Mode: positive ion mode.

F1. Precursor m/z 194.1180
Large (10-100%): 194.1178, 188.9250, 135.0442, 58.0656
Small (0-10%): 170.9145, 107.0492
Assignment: Precursor loses C3H9N to 135.0442. Fragments: 135.0442 C8H7O2+, 58.0656 C3H8N+. Tentatively (4-carboxyphenyl)methyl-trimethylazanium, C[N+](C)(C)Cc1ccc(C(=O)O)cc1 or a related isomer (C11H16NO2, [M]+). Likely class: Benzene and substituted derivatives. It comes off at 0.0 min.
Ranked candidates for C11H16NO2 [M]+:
- (4-carboxyphenyl)methyl-trimethylazanium, C[N+](C)(C)Cc1ccc(C(=O)O)cc1 0.39
- (3-carboxyphenyl)methyl-trimethylazanium, C[N+](C)(C)Cc1cccc(C(=O)O)c1 0.03
- not listed 0.58

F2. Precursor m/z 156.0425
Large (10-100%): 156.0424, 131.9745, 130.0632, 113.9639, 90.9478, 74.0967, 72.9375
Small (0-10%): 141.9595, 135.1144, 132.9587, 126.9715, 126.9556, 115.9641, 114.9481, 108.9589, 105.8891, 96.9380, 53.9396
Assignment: Reads as inorganic or metal-containing ion. A better scan would help confirm this. It comes off at 0.1 min.

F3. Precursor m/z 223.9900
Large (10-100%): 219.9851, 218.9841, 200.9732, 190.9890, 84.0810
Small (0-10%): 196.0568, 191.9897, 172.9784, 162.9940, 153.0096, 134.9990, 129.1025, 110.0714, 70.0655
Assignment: Reads as metal adduct ion. It comes off at 0.2 min.

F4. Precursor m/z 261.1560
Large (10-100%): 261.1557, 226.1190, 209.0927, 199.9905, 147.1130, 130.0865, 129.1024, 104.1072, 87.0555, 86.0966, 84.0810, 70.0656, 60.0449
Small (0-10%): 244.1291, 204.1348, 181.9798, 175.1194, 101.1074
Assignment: Precursor loses H2O + NH3 to 226.1190. Tentatively glycylglycyllysine, NCCCCC(NC(=O)CNC(=O)CN)C(=O)O or a related isomer (C10H20N4O4, [M+H]+). It comes off at 0.2 min.
Ranked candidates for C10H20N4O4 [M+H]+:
- glycylglycyllysine, NCCCCC(NC(=O)CNC(=O)CN)C(=O)O 0.56
- Asparaginyl-Lysine, NCCCCC(NC(=O)C(N)CC(N)=O)C(=O)O 0.12
- not listed 0.32

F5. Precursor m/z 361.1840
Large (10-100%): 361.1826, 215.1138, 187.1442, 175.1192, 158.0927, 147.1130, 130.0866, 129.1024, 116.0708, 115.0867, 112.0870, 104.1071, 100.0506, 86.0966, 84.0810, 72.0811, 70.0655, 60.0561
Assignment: C13H25N6O6+; most likely C13H24N6O6 as [M+H]+. No structure assigned. Likely class: Polypeptides. A better scan would help confirm this. It comes off at 0.2 min.

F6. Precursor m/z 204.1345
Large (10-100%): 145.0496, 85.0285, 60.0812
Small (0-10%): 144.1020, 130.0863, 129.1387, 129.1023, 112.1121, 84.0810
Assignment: Main product ions: 112.1121 C7H14N+, 85.0285 C4H5O2+, 60.0812 C3H10N+. Tentative composition C8H18N3O3+. It comes off at 0.3 min.

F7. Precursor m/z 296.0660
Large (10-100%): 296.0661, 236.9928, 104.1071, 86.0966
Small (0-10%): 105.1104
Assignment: Precursor loses C3H9N to 236.9928. [M+K]+ of C8H20NO6P, probably Glycero-3-phosphocholine, C[N+](C)(C)CCOP(=O)([O-])OCC(O)CO. Likely class: Glycerophospholipids. It comes off at 0.3 min.
Ranked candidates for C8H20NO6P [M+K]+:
- Glycero-3-phosphocholine, C[N+](C)(C)CCOP(=O)([O-])OCC(O)CO 0.87
- not listed 0.13

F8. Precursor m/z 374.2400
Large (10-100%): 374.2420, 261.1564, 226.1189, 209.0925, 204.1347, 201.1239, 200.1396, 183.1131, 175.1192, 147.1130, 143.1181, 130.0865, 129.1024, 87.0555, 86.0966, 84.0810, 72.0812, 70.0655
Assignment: Fragments: 147.1130 C6H15N2O2+, 130.0865 C6H12NO2+, 129.1024 C6H13N2O+, 86.0966 C5H12N+, 84.0810 C5H10N+, 72.0812 C4H10N+. Tentatively asparagylleucyllysine, CC(C)CC(NC(=O)C(N)CC(N)=O)C(=O)NC(CCCCN)C(=O)O or a related isomer (C16H31N5O5, [M+H]+). It comes off at 0.3 min.
Ranked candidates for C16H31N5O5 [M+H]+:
- asparagylleucyllysine, CC(C)CC(NC(=O)C(N)CC(N)=O)C(=O)NC(CCCCN)C(=O)O 0.21
- asparagylisoleucyllysine, CCC(C)C(NC(=O)C(N)CC(N)=O)C(=O)NC(CCCCN)C(=O)O 0.07
- not listed 0.72

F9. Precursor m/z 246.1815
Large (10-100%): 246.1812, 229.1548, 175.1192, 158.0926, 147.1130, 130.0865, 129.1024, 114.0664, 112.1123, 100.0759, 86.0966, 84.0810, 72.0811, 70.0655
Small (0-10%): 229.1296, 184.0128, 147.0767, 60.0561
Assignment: Precursor loses NH3 to 229.1548. Tentatively Valyllysine, CC(C)C(N)C(=O)NC(CCCCN)C(=O)O or a related isomer (C11H23N3O3, [M+H]+). Likely class: Carboxylic acids and derivatives. It comes off at 0.3 min.
Ranked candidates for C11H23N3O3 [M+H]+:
- Valyllysine, CC(C)C(N)C(=O)NC(CCCCN)C(=O)O 0.58
- not listed 0.42

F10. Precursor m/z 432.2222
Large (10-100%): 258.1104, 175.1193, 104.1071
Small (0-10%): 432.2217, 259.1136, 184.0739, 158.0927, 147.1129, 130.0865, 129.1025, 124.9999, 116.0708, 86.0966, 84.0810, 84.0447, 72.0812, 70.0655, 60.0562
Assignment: Small ions: 158.0927 C6H12N3O2+, 147.1129 C6H15N2O2+, 129.1025 C6H13N2O+, 104.1071 C5H14NO+, 86.0966 C5H12N+, 84.0810 C5H10N+, 70.0655 C4H8N+. Often a marker: 104.1071 (choline); isomers are possible. Candidate ion formulas, none certain: C19H31N5NaO5+ (score 0.11, explains 100%). It comes off at 0.3 min.

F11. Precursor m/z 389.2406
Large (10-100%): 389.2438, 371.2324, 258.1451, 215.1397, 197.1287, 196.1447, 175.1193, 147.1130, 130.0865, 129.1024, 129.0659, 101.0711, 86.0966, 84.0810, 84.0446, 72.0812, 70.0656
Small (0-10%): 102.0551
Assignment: Tentatively glutamylleucyllysine, CC(C)CC(NC(=O)C(N)CCC(=O)O)C(=O)NC(CCCCN)C(=O)O or a related isomer (C17H32N4O6, [M+H]+). Likely class: Polypeptides. It comes off at 0.3 min.
Ranked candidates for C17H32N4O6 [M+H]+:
- glutamylleucyllysine, CC(C)CC(NC(=O)C(N)CCC(=O)O)C(=O)NC(CCCCN)C(=O)O 0.21
- leucylglutamyllysine, CC(C)CC(N)C(=O)NC(CCC(=O)O)C(=O)NC(CCCCN)C(=O)O 0.09
- glutamylisoleucyllysine, CCC(C)C(NC(=O)C(N)CCC(=O)O)C(=O)NC(CCCCN)C(=O)O 0.06
- IEK, CCC(C)C(N)C(=O)NC(CCC(=O)O)C(=O)NC(CCCCN)C(=O)O 0.04
- not listed 0.60

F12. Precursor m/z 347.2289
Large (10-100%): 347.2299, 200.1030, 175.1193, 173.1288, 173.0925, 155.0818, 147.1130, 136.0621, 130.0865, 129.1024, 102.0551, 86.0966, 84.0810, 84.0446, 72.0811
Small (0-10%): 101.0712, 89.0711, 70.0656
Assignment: Tentatively serylisoleucyllysine, CCC(C)C(NC(=O)C(N)CO)C(=O)NC(CCCCN)C(=O)O or a related isomer (C15H30N4O5, [M+H]+). It comes off at 0.3 min.
Ranked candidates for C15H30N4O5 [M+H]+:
- isoleucylseryllysine, CCC(C)C(N)C(=O)NC(CO)C(=O)NC(CCCCN)C(=O)O 0.13
- Leu-Ser-Lys, CC(C)CC(N)C(=O)NC(CO)C(=O)NC(CCCCN)C(=O)O 0.09
- serylisoleucyllysine, CCC(C)C(NC(=O)C(N)CO)C(=O)NC(CCCCN)C(=O)O 0.06
- serylleucyllysine, CC(C)CC(NC(=O)C(N)CO)C(=O)NC(CCCCN)C(=O)O 0.05
- not listed 0.67

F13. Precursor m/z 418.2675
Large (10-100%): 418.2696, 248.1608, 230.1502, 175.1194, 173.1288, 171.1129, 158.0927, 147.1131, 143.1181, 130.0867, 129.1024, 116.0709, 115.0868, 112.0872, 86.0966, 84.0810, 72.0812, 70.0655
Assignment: Small ions: 147.1131 C6H15N2O2+, 143.1181 C7H15N2O+, 130.0867 C6H12NO2+, 129.1024 C6H13N2O+, 86.0966 C5H12N+, 84.0810 C5H10N+, 72.0812 C4H10N+, 70.0655 C4H8N+. Often a marker: 86.0966 (leucine or isoleucine immonium), 84.0810 (lysine or pipecolate immonium), 70.0655 (proline immonium); isomers are possible. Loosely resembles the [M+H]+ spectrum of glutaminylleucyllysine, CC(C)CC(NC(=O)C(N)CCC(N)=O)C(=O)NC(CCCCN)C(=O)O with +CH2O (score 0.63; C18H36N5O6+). It comes off at 0.3 min.

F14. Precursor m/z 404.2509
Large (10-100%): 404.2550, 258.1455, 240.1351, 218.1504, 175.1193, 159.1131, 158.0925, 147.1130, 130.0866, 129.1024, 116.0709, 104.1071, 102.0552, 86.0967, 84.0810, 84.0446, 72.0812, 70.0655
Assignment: Small ions: 159.1131 C7H15N2O2+, 147.1130 C6H15N2O2+, 130.0866 C6H12NO2+, 129.1024 C6H13N2O+, 104.1071 C5H14NO+, 86.0967 C5H12N+, 84.0810 C5H10N+, 70.0655 C4H8N+. Often a marker: 104.1071 (choline), 86.0967 (leucine or isoleucine immonium), 84.0810 (lysine or pipecolate immonium); isomers are possible. Candidate ion formulas, none certain: C17H34N5O6+ (score 0.78, explains 97%). The first would be C17H33N5O6 as [M+H]+. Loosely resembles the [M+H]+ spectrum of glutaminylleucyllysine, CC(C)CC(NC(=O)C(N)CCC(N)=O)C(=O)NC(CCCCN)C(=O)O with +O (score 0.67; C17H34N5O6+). It comes off at 0.3 min.

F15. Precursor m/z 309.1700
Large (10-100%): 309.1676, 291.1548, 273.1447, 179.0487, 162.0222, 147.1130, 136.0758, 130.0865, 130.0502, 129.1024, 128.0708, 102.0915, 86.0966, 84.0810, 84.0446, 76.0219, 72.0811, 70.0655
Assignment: Small ions: 147.1130 C6H15N2O2+, 130.0865 C6H12NO2+, 129.1024 C6H13N2O+, 128.0708 C6H10NO2+, 102.0915 C5H12NO+, 86.0966 C5H12N+, 84.0810 C5H10N+, 84.0446 C4H6NO+. Often a marker: 86.0966 (leucine or isoleucine immonium), 84.0810 (lysine or pipecolate immonium), 84.0446 (glutamate or glutamine fragment); isomers are possible. It comes off at 0.3 min.

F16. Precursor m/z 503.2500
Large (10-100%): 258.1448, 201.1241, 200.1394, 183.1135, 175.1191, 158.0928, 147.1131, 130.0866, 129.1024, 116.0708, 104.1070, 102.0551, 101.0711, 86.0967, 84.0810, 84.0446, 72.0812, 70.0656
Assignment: Small ions: 147.1131 C6H15N2O2+, 130.0866 C6H12NO2+, 129.1024 C6H13N2O+, 86.0967 C5H12N+, 84.0810 C5H10N+, 84.0446 C4H6NO+, 72.0812 C4H10N+, 70.0656 C4H8N+. Often a marker: 86.0967 (leucine or isoleucine immonium), 84.0810 (lysine or pipecolate immonium), 84.0446 (glutamate or glutamine fragment); isomers are possible. Candidate ion formulas, none certain: C25H35N4O7+ (score 0.18, explains 100%). It comes off at 0.3 min.

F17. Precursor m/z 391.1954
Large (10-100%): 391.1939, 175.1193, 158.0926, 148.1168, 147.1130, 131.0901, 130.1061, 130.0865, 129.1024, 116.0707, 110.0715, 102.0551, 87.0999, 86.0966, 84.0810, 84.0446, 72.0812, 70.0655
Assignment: Tentative composition C17H28N4NaO5+. This ion alone may not settle the call. It comes off at 0.3 min.

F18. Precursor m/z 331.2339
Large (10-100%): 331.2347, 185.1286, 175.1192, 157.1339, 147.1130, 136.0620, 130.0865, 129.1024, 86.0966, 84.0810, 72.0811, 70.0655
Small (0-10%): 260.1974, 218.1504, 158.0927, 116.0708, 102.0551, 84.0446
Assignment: Tentatively alanylisoleucyllysine, CCC(C)C(NC(=O)C(C)N)C(=O)NC(CCCCN)C(=O)O or a related isomer (C15H30N4O4, [M+H]+). Likely class: Polypeptides. It comes off at 0.3 min.
Ranked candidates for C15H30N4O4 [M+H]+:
- alanylisoleucyllysine, CCC(C)C(NC(=O)C(C)N)C(=O)NC(CCCCN)C(=O)O 0.08
- alanylleucyllysine, CC(C)CC(NC(=O)C(C)N)C(=O)NC(CCCCN)C(=O)O 0.06
- not listed 0.86

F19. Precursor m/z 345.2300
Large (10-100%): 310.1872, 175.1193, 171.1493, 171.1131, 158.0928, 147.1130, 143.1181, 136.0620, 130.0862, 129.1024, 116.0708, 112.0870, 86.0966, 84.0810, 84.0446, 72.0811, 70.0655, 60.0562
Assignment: Small ions: 158.0928 C6H12N3O2+, 143.1181 C7H15N2O+, 136.0620 C5H6N5+, 129.1024 C6H13N2O+, 86.0966 C5H12N+, 84.0810 C5H10N+, 72.0811 C4H10N+, 70.0655 C4H8N+. Often a marker: 136.0620 (protonated adenine), 86.0966 (leucine or isoleucine immonium), 84.0810 (lysine or pipecolate immonium); isomers are possible. It comes off at 0.3 min.

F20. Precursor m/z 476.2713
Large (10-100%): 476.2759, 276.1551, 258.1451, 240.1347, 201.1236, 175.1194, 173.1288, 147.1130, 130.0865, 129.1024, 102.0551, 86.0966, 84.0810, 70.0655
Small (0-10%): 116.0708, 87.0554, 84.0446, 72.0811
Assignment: Small ions: 173.1288 C8H17N2O2+, 147.1130 C6H15N2O2+, 130.0865 C6H12NO2+, 129.1024 C6H13N2O+, 102.0551 C4H8NO2+, 86.0966 C5H12N+, 84.0810 C5H10N+, 70.0655 C4H8N+. Often a marker: 86.0966 (leucine or isoleucine immonium), 84.0810 (lysine or pipecolate immonium); isomers are possible. Candidate ion formulas, none certain: C20H38N5O8+ (score 0.21, explains 100%). It comes off at 0.3 min.

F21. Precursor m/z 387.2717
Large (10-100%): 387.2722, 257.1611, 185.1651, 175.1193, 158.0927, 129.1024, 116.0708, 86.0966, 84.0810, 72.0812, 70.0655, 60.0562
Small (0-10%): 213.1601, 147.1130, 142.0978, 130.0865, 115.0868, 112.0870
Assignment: Peaks explained: 185.1651 C10H21N2O+, 175.1193 C6H15N4O2+, 86.0966 C5H12N+, 84.0810 C5H10N+, 72.0812 C4H10N+, 70.0655 C4H8N+. Tentatively isoleucylvalylarginine, CCC(C)C(N)C(=O)NC(C(=O)NC(CCCN=C(N)N)C(=O)O)C(C)C or a related isomer (C17H34N6O4, [M+H]+). Likely class: Polypeptides. It comes off at 0.4 min.
Ranked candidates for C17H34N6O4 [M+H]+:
- isoleucylvalylarginine, CCC(C)C(N)C(=O)NC(C(=O)NC(CCCN=C(N)N)C(=O)O)C(C)C 0.19
- leucylvalylarginine, CC(C)CC(N)C(=O)NC(C(=O)NC(CCCNC(=N)N)C(=O)O)C(C)C 0.08
- valylleucylarginine, CC(C)CC(NC(=O)C(N)C(C)C)C(=O)NC(CCCN=C(N)N)C(=O)O 0.05
- VIR, CCC(C)C(NC(=O)C(N)C(C)C)C(=O)NC(CCCN=C(N)N)C(=O)O 0.05
- not listed 0.63

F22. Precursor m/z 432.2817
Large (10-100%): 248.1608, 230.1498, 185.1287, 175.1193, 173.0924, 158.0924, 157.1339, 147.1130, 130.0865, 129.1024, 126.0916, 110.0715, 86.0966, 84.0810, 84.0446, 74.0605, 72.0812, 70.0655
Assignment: Small ions: 157.1339 C8H17N2O+, 147.1130 C6H15N2O2+, 130.0865 C6H12NO2+, 129.1024 C6H13N2O+, 126.0916 C7H12NO+, 86.0966 C5H12N+, 84.0810 C5H10N+, 72.0812 C4H10N+. Often a marker: 86.0966 (leucine or isoleucine immonium), 84.0810 (lysine or pipecolate immonium); isomers are possible. Candidate ion formulas, none certain: C19H38N5O6+ (score 0.87, explains 100%). The first would be C19H37N5O6 as [M+H]+. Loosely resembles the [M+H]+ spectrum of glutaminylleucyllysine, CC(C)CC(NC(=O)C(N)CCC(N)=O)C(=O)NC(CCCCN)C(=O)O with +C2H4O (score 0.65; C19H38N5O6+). It comes off at 0.4 min.

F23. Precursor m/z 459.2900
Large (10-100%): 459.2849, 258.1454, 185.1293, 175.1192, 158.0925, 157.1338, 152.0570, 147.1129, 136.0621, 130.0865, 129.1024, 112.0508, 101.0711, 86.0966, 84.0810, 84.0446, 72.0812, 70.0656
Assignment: Small ions: 157.1338 C8H17N2O+, 147.1129 C6H15N2O2+, 130.0865 C6H12NO2+, 129.1024 C6H13N2O+, 101.0711 C4H9N2O+, 86.0966 C5H12N+, 84.0810 C5H10N+, 70.0656 C4H8N+. Often a marker: 86.0966 (leucine or isoleucine immonium), 84.0810 (lysine or pipecolate immonium), 70.0656 (proline immonium); isomers are possible. It comes off at 0.4 min.

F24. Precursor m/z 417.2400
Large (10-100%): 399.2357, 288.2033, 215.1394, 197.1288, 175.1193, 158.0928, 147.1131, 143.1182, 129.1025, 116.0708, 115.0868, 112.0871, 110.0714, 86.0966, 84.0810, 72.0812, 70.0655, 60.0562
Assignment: Small ions: 158.0928 C6H12N3O2+, 129.1025 C6H13N2O+, 116.0708 C5H10NO2+, 110.0714 C5H8N3+, 86.0966 C5H12N+, 84.0810 C5H10N+, 72.0812 C4H10N+, 70.0655 C4H8N+. Often a marker: 110.0714 (histidine immonium), 86.0966 (leucine or isoleucine immonium), 84.0810 (lysine or pipecolate immonium); isomers are possible. It comes off at 0.4 min.

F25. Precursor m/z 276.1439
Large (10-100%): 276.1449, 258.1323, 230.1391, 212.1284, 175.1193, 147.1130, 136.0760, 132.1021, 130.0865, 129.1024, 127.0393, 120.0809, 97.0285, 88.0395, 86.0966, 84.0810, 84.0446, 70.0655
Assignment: Precursor loses CH2O2 to 230.1391, CH2O2 + H2O to 212.1284, C6H10O4 to 130.0865. Tentative composition C12H22NO6+. It comes off at 0.4 min.

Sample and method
Organism or sample type: Mus musculus
MS platform: Q Exactive
Material: colon
Extract: methanol-water (1:1)
Method: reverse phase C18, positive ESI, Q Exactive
Title: ABX 3D Mouse Plates 1-16
Repository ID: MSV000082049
